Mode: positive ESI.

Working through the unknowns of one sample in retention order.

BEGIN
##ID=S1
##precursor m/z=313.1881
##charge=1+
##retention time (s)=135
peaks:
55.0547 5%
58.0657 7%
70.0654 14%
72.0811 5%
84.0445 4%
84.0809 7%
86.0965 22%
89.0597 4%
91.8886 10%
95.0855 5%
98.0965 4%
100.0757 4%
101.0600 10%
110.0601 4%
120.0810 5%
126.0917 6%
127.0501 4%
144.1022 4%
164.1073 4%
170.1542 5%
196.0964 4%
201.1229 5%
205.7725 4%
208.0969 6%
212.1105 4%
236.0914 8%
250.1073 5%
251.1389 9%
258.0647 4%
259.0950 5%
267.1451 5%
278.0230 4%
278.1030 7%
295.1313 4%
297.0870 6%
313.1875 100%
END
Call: Fragments with one fitting formula: 170.1542 C10H20NO+, 164.1073 C10H14NO+, 144.1022 C7H14NO2+, 127.0501 C5H7N2O2+, 126.0917 C7H12NO+, 120.0810 C8H10N+, 110.0601 C6H8NO+, 101.0600 C5H9O2+, 100.0757 C5H10NO+, 98.0965 C6H12N+, 95.0855 C7H11+, 89.0597 C4H9O2+, 86.0965 C5H12N+, 84.0809 C5H10N+, 84.0445 C4H6NO+, 72.0811 C4H10N+, 70.0654 C4H8N+, 58.0657 C3H8N+, 55.0547 C4H7+. Often a marker: 120.0810 (phenylalanine immonium), 89.0597 (polyethylene glycol unit), 86.0965 (leucine or isoleucine immonium); isomers are possible. Formula: undetermined. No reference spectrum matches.

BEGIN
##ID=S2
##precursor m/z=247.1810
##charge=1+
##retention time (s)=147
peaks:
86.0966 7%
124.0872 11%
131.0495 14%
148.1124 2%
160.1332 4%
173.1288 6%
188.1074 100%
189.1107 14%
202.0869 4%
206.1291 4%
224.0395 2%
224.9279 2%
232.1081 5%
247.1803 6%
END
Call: Losses from the precursor: C3H9N to 188.1074. Fragments with one fitting formula: 86.0966 C5H12N+. Ranked ion formulas (unconfirmed): C15H23N2O+ (score 0.17, explains 48%). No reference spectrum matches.

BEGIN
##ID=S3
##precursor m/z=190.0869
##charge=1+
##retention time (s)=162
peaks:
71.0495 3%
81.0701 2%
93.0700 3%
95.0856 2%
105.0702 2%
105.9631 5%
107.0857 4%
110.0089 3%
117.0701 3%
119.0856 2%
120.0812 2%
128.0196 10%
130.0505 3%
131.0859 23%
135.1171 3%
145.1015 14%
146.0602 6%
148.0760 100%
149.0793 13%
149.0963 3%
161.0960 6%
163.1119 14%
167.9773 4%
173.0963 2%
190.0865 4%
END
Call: Ion formula probably C11H12NO2+.
Fragment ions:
  m/z 190.0865 precursor
  m/z 148.0760 C9H10NO+
  m/z 146.0602 C9H8NO+
  m/z 131.0859 C10H11+
